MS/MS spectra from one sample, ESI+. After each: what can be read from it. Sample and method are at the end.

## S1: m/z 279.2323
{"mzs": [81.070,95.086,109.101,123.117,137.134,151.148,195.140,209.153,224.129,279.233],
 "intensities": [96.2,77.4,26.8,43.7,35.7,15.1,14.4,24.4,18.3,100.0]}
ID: The ion is C18H31O2+. (p = 1.00). RT = 258 s.
Peaks:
  m/z 81.070 C6H9+
  m/z 95.086 C7H11+
  m/z 109.101 C8H13+
  m/z 123.117 C9H15+
  m/z 137.134 C10H17+
  m/z 151.148 C11H19+
  m/z 209.153 C13H21O2+
  m/z 279.233 C18H31O2+ precursor

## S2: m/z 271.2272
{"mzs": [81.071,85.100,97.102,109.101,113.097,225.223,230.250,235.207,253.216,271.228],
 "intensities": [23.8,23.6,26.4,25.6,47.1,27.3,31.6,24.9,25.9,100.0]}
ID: C16H31O3+; most likely C16H30O3 as [M+H]+. No structure assigned. RT = 262 s

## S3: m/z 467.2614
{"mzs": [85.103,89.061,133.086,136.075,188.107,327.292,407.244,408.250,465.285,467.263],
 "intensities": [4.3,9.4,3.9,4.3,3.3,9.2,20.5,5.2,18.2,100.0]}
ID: Best ion formula, uncertain: C23H40NaO8+. RT = 262 s

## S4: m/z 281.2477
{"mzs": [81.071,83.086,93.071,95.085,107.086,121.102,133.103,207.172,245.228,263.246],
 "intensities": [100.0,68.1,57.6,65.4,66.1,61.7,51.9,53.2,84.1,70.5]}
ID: The ion is C18H33O2+. RT = 266 s

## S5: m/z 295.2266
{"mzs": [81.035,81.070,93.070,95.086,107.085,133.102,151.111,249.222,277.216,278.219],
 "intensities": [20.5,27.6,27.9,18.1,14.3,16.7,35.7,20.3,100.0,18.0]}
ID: C18H31O3+; most likely C18H30O3 as [M+H]+. No structure assigned. Likely class: Fatty Acyls. (p = 0.94). RT = 272 s.
Peaks:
  m/z 81.070 C6H9+
  m/z 93.070 C7H9+
  m/z 95.086 C7H11+
  m/z 107.085 C8H11+
  m/z 133.102 C10H13+
  m/z 249.222 C17H29O+
  m/z 277.216 C18H29O2+

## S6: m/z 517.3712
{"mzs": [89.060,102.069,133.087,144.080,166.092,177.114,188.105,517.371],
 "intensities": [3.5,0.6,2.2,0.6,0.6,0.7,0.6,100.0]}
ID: C26H54NaO8+; most likely C26H54O8 as [M+Na]+. No structure assigned. Likely class: Organooxygen compounds. This ion alone may not settle the call. (p = 0.89). RT = 274 s.
Peaks:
  m/z 89.060 C4H9O2+
  m/z 133.087 C6H13O3+
  m/z 517.371 C26H54NaO8+ precursor

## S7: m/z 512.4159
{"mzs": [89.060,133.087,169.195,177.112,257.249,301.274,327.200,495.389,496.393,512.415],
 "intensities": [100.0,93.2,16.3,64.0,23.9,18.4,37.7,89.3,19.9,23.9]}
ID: [M+NH4]+ of C26H54O8; a weak lead is Dodecylheptaglycol, CCCCCCCCCCCCOCCOCCOCCOCCOCCOCCOCCO or something close to it. (p = 0.67). RT = 276 s.
Structure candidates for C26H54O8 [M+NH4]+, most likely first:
  Dodecylheptaglycol, CCCCCCCCCCCCOCCOCCOCCOCCOCCOCCOCCO 0.67
  not listed 0.33
Peaks:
  m/z 89.060 C4H9O2+
  m/z 133.087 C6H13O3+
  m/z 169.195 C12H25+
  m/z 177.112 C8H17O4+
  m/z 257.249 C16H33O2+
  m/z 495.389 C26H55O8+
  m/z 512.415 C26H58NO8+ precursor

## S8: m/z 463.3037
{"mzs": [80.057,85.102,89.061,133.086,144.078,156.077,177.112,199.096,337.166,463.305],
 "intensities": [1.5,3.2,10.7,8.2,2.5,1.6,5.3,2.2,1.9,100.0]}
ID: C25H44NaO6+; most likely C25H44O6 as [M+Na]+. No structure assigned. This ion alone may not settle the call. (p = 0.89). RT = 277 s.
Peaks:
  m/z 85.102 C6H13+
  m/z 199.096 C10H15O4+
  m/z 463.305 C25H44NaO6+ precursor

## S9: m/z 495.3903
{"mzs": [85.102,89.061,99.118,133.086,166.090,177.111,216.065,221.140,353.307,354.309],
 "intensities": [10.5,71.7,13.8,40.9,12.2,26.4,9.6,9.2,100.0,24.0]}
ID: The ion is C26H55O8+. This scan alone may not settle the call. RT = 277 s

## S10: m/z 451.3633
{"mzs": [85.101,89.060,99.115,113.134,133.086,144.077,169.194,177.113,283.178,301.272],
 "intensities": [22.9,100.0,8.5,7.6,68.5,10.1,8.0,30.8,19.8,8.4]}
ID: [M+H]+ of C24H50O7; a weak lead is Hexaethylene glycol monododecyl ether, CCCCCCCCCCCCOCCOCCOCCOCCOCCOCCO or something close to it. (p = 0.54). RT = 279 s.
Structure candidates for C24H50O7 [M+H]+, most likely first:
  Hexaethylene glycol monododecyl ether, CCCCCCCCCCCCOCCOCCOCCOCCOCCOCCO 0.54
  not listed 0.46
Peaks:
  m/z 85.101 C6H13+

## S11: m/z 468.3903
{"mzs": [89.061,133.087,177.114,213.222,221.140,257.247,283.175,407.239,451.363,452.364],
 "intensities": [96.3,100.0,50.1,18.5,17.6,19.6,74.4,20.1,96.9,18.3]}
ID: Best ion formula, uncertain: C24H54NO7+. This scan alone may not settle the call. RT = 280 s

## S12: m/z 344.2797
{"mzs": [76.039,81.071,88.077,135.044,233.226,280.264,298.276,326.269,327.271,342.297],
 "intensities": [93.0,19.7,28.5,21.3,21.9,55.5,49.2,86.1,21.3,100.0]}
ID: The ion is C19H38NO4+. Likely class: Carboxylic acids and derivatives. (p = 1.00). RT = 281 s.
Peaks:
  m/z 76.039 C2H6NO2+
  m/z 81.071 C6H9+
  m/z 88.077 C4H10NO+
  m/z 135.044 C8H7O2+
  m/z 233.226 C17H29+
  m/z 280.264 C18H34NO+
  m/z 298.276 C18H36NO2+
  m/z 326.269 C19H36NO3+

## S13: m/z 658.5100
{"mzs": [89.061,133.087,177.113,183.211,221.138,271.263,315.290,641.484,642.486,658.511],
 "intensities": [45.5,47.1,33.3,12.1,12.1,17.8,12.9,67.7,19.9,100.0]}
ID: [M+NH4]+ of C33H68O11; a weak lead is C13-Alcohol-10-ethoxylate, CCCCCCCCCCCCCOCCOCCOCCOCCOCCOCCOCCOCCOCCOCCO or something close to it. Likely class: Organooxygen compounds. (p = 0.52). RT = 288 s.
Structure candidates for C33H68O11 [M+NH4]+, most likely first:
  C13-Alcohol-10-ethoxylate, CCCCCCCCCCCCCOCCOCCOCCOCCOCCOCCOCCOCCOCCOCCO 0.40
  CC(C)CCCCCCCCCCOCCOCCOCCOCCOCCOCCOCCOCCOCCOCCO 0.07
  not listed 0.53
Peaks:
  m/z 89.061 C4H9O2+
  m/z 133.087 C6H13O3+
  m/z 177.113 C8H17O4+
  m/z 183.211 C13H27+
  m/z 221.138 C10H21O5+
  m/z 271.263 C17H35O2+
  m/z 315.290 C19H39O3+
  m/z 641.484 C33H69O11+
  m/z 658.511 C33H72NO11+ precursor

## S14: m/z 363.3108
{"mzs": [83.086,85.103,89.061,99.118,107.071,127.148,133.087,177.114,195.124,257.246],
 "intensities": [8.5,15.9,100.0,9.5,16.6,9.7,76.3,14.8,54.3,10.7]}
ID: The ion is C20H43O5+. This scan alone may not settle the call. RT = 288 s

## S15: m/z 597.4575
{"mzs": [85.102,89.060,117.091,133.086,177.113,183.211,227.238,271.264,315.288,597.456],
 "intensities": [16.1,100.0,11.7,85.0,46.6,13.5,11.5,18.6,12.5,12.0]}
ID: C31H65O10+; most likely C31H64O10 as [M+H]+. No structure assigned. Likely class: Organooxygen compounds. This scan alone may not settle the call. (p = 0.84). RT = 290 s.
Structure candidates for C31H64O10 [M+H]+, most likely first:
  CCCCCCCCCCCCCOCCOCCOCCOCCOCCOCCOCCOCCOCCO 0.21
  CC(C)CCCCCCCCCCOCCOCCOCCOCCOCCOCCOCCOCCOCCO 0.03
  CCCCCCCCCCC(C)COCCOCCOCCOCCOCCOCCOCCOCCOCCO 0.03
  not listed 0.73
Peaks:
  m/z 85.102 C6H13+
  m/z 89.060 C4H9O2+
  m/z 117.091 C6H13O2+
  m/z 133.086 C6H13O3+
  m/z 177.113 C8H17O4+
  m/z 183.211 C13H27+
  m/z 227.238 C15H31O+
  m/z 271.264 C17H35O2+
  m/z 315.288 C19H39O3+
  m/z 597.456 C31H65O10+ precursor

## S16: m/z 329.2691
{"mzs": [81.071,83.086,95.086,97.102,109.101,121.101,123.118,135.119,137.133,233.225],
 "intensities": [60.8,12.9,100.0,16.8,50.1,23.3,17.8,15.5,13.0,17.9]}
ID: [M+H]+ of C19H36O4; a weak lead is Avocadene 1-acetate, C=CCCCCCCCCCCCC(O)CC(O)COC(C)=O or something close to it. (p = 0.67). RT = 291 s.
Structure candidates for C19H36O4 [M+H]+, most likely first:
  Avocadene 1-acetate, C=CCCCCCCCCCCCC(O)CC(O)COC(C)=O 0.67
  [(3R,5R)-1,3-dihydroxyheptadec-16-en-5-yl] acetate, C=CCCCCCCCCCCC(CC(O)CCO)OC(C)=O 0.07
  3,5-dihydroxyheptadec-16-enyl acetate, C=CCCCCCCCCCCC(O)CC(O)CCOC(C)=O 0.05
  1,5-dihydroxyheptadec-16-en-3-yl acetate, C=CCCCCCCCCCCC(O)CC(CCO)OC(C)=O 0.04
  not listed 0.17
Peaks:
  m/z 81.071 C6H9+
  m/z 83.086 C6H11+
  m/z 95.086 C7H11+
  m/z 97.102 C7H13+
  m/z 109.101 C8H13+
  m/z 121.101 C9H13+
  m/z 123.118 C9H15+
  m/z 137.133 C10H17+

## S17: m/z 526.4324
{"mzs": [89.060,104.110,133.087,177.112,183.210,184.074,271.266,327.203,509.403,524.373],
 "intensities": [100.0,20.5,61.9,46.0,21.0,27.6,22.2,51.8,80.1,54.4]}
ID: C27H60NO8+; most likely C27H56O8 as [M+NH4]+. No structure assigned. Likely class: Organooxygen compounds. (p = 0.73). RT = 298 s.
Structure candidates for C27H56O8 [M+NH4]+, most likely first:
  CCCCCCCCCCCCCOCCOCCOCCOCCOCCOCCOCCO 0.35
  CC(C)CCCCCCCCCCOCCOCCOCCOCCOCCOCCOCCO 0.11
  not listed 0.54
Peaks:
  m/z 183.210 C13H27+
  m/z 184.074 C9H12O4+•
  m/z 327.203 C14H31O8+

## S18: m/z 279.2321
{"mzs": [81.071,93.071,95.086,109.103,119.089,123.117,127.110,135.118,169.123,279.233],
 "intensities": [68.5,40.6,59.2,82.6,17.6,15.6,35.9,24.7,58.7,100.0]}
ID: Low-mass fragments fit 169.123 C10H17O2+, 135.118 C10H15+, 123.117 C9H15+, 95.086 C7H11+, 81.071 C6H9+. RT = 300 s

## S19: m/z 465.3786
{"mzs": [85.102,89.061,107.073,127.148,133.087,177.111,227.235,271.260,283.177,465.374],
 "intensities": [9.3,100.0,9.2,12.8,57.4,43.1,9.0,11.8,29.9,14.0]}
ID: C25H53O7+; most likely C25H52O7 as [M+H]+. No structure assigned. Likely class: Organooxygen compounds. This scan alone may not settle the call. (p = 0.92). RT = 302 s.
Structure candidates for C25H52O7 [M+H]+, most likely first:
  CCCCCCCCCCCCCOCCOCCOCCOCCOCCOCCO 0.30
  CC(C)CCCCCCCCCCOCCOCCOCCOCCOCCOCCO 0.04
  not listed 0.66
Peaks:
  m/z 85.102 C6H13+
  m/z 127.148 C9H19+
  m/z 283.177 C12H27O7+

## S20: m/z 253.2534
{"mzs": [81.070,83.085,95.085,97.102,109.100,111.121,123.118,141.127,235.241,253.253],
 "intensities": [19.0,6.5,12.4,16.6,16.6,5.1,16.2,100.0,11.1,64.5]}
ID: C17H33O+; most likely C17H32O as [M+H]+. No structure assigned. (p = 0.89). RT = 306 s.
Peaks:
  m/z 81.070 C6H9+
  m/z 83.085 C6H11+
  m/z 95.085 C7H11+
  m/z 97.102 C7H13+
  m/z 141.127 C9H17O+
  m/z 235.241 C17H31+
  m/z 253.253 C17H33O+ precursor

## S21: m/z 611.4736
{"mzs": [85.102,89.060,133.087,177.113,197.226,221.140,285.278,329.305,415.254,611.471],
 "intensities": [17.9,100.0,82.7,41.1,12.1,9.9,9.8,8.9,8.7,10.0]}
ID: [M+H]+ of C32H66O10; a weak lead is CCCCCCCCCCCCCCOCCOCCOCCOCCOCCOCCOCCOCCOCCO or something close to it. (p = 0.51). RT = 309 s.
Structure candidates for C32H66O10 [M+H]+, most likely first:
  CCCCCCCCCCCCCCOCCOCCOCCOCCOCCOCCOCCOCCOCCO 0.40
  not listed 0.60
Peaks:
  m/z 85.102 C6H13+
  m/z 89.060 C4H9O2+
  m/z 133.087 C6H13O3+
  m/z 177.113 C8H17O4+
  m/z 197.226 C14H29+
  m/z 221.140 C10H21O5+
  m/z 285.278 C18H37O2+
  m/z 329.305 C20H41O3+
  m/z 415.254 C18H39O10+
  m/z 611.471 C32H67O10+ precursor

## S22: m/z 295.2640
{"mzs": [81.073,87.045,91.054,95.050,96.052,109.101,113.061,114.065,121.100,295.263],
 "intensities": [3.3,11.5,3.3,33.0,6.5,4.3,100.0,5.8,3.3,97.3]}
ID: Best ion formula, uncertain: C19H35O2+. This scan alone may not settle the call. (p = 0.86). RT = 314 s.
Peaks:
  m/z 87.045 C4H7O2+
  m/z 95.050 C6H7O+
  m/z 109.101 C8H13+
  m/z 113.061 C6H9O2+
  m/z 295.263 C19H35O2+ precursor

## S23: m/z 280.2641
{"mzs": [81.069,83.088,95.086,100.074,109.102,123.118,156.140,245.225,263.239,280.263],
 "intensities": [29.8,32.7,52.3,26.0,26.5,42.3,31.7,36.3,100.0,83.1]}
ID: Likely the lipid FA 18:2 amide (C18H33NO, [M+H]+). RT = 319 s

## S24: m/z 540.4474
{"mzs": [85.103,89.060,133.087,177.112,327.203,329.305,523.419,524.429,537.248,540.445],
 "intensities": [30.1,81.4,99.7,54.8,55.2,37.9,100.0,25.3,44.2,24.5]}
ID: Best ion formula, uncertain: C28H62NO8+. This ion alone may not settle the call. (p = 0.87). RT = 320 s.
Peaks:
  m/z 327.203 C14H31O8+
  m/z 523.419 C28H59O8+
  m/z 540.445 C28H62NO8+ precursor

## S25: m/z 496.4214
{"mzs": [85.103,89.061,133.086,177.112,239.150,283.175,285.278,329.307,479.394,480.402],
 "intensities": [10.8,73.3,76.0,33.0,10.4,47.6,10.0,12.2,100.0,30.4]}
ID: [M+NH4]+ of C26H54O7; a weak lead is 3,6,9,12,15,18-Hexaoxadotriacontan-1-ol, CCCCCCCCCCCCCCOCCOCCOCCOCCOCCOCCO or something close to it. (p = 0.65). RT = 322 s.
Structure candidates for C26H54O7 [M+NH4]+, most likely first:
  3,6,9,12,15,18-Hexaoxadotriacontan-1-ol, CCCCCCCCCCCCCCOCCOCCOCCOCCOCCOCCO 0.65
  not listed 0.35
Peaks:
  m/z 239.150 C10H23O6+
  m/z 283.175 C12H27O7+
  m/z 479.394 C26H55O7+

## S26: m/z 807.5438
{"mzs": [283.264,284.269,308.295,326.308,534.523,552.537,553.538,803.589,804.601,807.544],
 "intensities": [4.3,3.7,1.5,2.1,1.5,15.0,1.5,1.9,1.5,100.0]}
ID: The ion is C40H80NaO14+. This ion alone may not settle the call. RT = 323 s

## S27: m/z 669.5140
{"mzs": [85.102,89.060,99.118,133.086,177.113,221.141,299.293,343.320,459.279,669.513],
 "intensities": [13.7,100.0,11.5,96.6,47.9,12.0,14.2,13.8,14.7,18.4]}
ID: [M+H]+ of C35H72O11; a weak lead is CCCCCCCCCCCCCCCOCCOCCOCCOCCOCCOCCOCCOCCOCCOCCO or something close to it. Likely class: Organooxygen compounds. (p = 0.51). RT = 327 s.
Structure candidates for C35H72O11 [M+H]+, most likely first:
  CCCCCCCCCCCCCCCOCCOCCOCCOCCOCCOCCOCCOCCOCCOCCO 0.38
  not listed 0.62
Peaks:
  m/z 85.102 C6H13+
  m/z 89.060 C4H9O2+
  m/z 99.118 C7H15+
  m/z 133.086 C6H13O3+
  m/z 177.113 C8H17O4+
  m/z 343.320 C21H43O3+
  m/z 459.279 C20H43O11+
  m/z 669.513 C35H73O11+ precursor

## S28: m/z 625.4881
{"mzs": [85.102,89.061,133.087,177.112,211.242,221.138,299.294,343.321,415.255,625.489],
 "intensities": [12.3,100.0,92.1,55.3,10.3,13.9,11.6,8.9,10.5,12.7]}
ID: [M+H]+ of C33H68O10; a weak lead is CCCCCCCCCCCCCCCOCCOCCOCCOCCOCCOCCOCCOCCOCCO or something close to it. (p = 0.51). RT = 330 s.
Structure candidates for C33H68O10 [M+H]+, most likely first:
  CCCCCCCCCCCCCCCOCCOCCOCCOCCOCCOCCOCCOCCOCCO 0.37
  not listed 0.63
Peaks:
  m/z 85.102 C6H13+
  m/z 89.061 C4H9O2+
  m/z 133.087 C6H13O3+
  m/z 177.112 C8H17O4+
  m/z 211.242 C15H31+
  m/z 221.138 C10H21O5+
  m/z 299.294 C19H39O2+
  m/z 343.321 C21H43O3+
  m/z 415.255 C18H39O10+
  m/z 625.489 C33H69O10+ precursor

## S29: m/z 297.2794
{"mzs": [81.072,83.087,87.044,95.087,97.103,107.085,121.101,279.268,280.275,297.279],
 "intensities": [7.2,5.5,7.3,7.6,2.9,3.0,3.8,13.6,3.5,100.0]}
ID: C19H37O2+; most likely C19H36O2 as [M+H]+. No structure assigned. (p = 0.74). RT = 331 s.
Peaks:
  m/z 83.087 C6H11+
  m/z 87.044 C4H7O2+
  m/z 107.085 C8H11+
  m/z 121.101 C9H13+
  m/z 279.268 C19H35O+
  m/z 297.279 C19H37O2+ precursor

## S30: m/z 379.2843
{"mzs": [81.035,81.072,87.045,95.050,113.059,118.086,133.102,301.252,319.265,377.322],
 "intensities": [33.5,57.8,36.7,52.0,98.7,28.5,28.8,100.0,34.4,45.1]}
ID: C23H39O4+; most likely C23H38O4 as [M+H]+. No structure assigned. (p = 0.83). RT = 334 s.
Structure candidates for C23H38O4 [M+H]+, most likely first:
  Persenone A, CCCCCC=CCC=CCCCCCC=CC(=O)CC(O)COC(C)=O 0.51
  not listed 0.49
Peaks:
  m/z 87.045 C4H7O2+
  m/z 95.050 C6H7O+
  m/z 113.059 C6H9O2+
  m/z 133.102 C10H13+
  m/z 301.252 C21H33O+
  m/z 319.265 C21H35O2+

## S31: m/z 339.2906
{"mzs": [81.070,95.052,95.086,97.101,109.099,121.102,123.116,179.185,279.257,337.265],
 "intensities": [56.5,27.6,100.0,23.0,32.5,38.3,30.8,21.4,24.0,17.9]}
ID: The ion is C21H39O3+. RT = 337 s

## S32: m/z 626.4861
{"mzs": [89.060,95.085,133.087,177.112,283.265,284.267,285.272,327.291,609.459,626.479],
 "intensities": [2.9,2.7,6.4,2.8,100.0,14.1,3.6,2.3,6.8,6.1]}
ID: [M+NH4]+ of C32H64O10; a weak lead is CCCCCCCCCCCCCCCC(=O)OCCOCCOCCOCCOCCOCCOCCOCCO or something close to it. (p = 0.68). RT = 337 s.
Structure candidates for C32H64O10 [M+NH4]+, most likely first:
  CCCCCCCCCCCCCCCC(=O)OCCOCCOCCOCCOCCOCCOCCOCCO 0.68
  not listed 0.32
Peaks:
  m/z 133.087 C6H13O3+
  m/z 283.265 C18H35O2+
  m/z 609.459 C32H65O10+
  m/z 626.479 C32H68NO10+ precursor

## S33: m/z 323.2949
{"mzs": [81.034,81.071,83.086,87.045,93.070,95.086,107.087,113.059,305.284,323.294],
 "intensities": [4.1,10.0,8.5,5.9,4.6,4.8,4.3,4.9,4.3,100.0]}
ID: The ion is C21H39O2+. (p = 0.99). RT = 340 s.
Peaks:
  m/z 81.034 C5H5O+
  m/z 83.086 C6H11+
  m/z 87.045 C4H7O2+
  m/z 93.070 C7H9+
  m/z 95.086 C7H11+
  m/z 107.087 C8H11+
  m/z 113.059 C6H9O2+
  m/z 305.284 C21H37O+
  m/z 323.294 C21H39O2+ precursor

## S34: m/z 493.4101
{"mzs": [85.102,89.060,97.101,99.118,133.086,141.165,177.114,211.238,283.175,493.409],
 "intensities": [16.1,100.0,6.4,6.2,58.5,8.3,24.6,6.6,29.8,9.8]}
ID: [M+H]+ of C27H56O7; a weak lead is CCCCCCCCCCCCCCCOCCOCCOCCOCCOCCOCCO or something close to it. (p = 0.53). RT = 345 s.
Structure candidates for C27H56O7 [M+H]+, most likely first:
  CCCCCCCCCCCCCCCOCCOCCOCCOCCOCCOCCO 0.53
  not listed 0.47
Peaks:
  m/z 85.102 C6H13+
  m/z 97.101 C7H13+
  m/z 141.165 C10H21+
  m/z 283.175 C12H27O7+
  m/z 493.409 C27H57O7+ precursor

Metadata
Organism or sample type: Homo sapiens
Instrument: maXis
Material: feces (swab extract)
Extract: 90% ethanol
Method: RP C18 LC-MS/MS positive, maXis qTOF
Project: AMG 500 antibiotics 09222016
MassIVE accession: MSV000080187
